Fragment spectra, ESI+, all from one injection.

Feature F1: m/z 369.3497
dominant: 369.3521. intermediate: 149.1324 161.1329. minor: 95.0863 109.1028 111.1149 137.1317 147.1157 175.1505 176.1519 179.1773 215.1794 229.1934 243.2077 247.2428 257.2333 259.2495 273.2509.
Ion formula C27H45+; adduct and structure open. Retention 9.6 min.

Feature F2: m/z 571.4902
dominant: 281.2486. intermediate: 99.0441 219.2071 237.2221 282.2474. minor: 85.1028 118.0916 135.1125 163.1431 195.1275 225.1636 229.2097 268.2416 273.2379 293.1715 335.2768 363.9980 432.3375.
Best ion formula, uncertain: C34H67O6+. Confidence 0.61. Retention 9.7 min.
Assigned peaks: 335.2768 C18H39O5+ | 281.2486 C18H33O2+ | 237.2221 C16H29O+ | 225.1636 C17H21+ | 99.0441 C5H7O2+

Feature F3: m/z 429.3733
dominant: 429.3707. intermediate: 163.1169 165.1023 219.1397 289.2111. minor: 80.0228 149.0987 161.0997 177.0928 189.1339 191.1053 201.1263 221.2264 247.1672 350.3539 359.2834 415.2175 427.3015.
Ion formula C29H49O2+; adduct and structure open. This scan alone may not settle the call. Retention 9.7 min.

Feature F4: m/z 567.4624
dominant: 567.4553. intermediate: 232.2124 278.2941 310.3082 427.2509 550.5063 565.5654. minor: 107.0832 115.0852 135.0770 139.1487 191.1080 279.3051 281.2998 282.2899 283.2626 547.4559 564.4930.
Neutral losses: HF to 547.4559. Low-mass fragments fit 139.1487 C10H19+, 115.0852 C5H11N2O+. Formula: undetermined. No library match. Retention 9.7 min.

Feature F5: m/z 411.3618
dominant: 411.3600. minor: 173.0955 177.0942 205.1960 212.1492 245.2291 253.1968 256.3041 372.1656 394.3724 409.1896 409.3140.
Best ion formula, uncertain: C29H47O+. This scan alone may not settle the call. Retention 9.8 min.

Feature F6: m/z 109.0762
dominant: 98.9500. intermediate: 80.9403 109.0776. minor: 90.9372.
Best ion formula, uncertain: C6H9N2+. This scan alone may not settle the call. Some main peaks are unassigned, so the spectrum may be mixed. Retention 9.9 min.

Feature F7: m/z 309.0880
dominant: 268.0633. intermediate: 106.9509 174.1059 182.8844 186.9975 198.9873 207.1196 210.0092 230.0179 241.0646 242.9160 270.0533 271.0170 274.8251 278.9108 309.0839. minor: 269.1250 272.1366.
Best ion formula, uncertain: C17H14ClN4+. This scan alone may not settle the call. Some main peaks are unassigned, so the spectrum may be mixed. Retention 10.0 min.

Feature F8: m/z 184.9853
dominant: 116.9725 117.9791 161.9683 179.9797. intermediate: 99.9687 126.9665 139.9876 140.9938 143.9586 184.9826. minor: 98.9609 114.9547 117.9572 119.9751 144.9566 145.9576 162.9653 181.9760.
Likely inorganic or metal-containing ion. Confidence 0.80. Retention 10.0 min.

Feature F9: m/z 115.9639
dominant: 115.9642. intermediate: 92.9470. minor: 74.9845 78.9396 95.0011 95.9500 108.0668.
Likely inorganic or metal-containing ion. Confidence 0.80. Retention 10.0 min.

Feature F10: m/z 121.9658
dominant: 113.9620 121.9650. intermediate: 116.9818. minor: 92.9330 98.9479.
Likely inorganic or metal-containing ion. This scan alone may not settle the call. Confidence 0.73. Retention 10.0 min.

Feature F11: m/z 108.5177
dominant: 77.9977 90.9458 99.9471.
Likely inorganic or metal-containing ion. Confidence 0.80. Retention 10.0 min.

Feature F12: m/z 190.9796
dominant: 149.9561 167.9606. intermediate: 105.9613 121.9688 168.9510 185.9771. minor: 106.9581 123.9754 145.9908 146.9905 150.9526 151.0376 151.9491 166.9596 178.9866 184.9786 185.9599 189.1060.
Likely inorganic or metal-containing ion. Confidence 0.80. Retention 10.0 min.

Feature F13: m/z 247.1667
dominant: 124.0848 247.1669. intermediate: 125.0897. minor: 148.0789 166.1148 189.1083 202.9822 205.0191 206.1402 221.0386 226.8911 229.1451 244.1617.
Ion formula C12H19N6+; adduct and structure open. This scan alone may not settle the call. Some main peaks are unassigned, so the spectrum may be mixed. Retention 10.0 min.

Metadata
Sample origin: Homo sapiens
Instrument: maXis
Preparation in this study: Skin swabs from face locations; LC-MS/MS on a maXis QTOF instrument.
Run details: material: facial skin swab; treatment: Colgate facial cleanser; time: day 14, 0 hours after use
Dataset: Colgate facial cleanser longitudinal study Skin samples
Keywords: Facial cleanser, skin, temporal
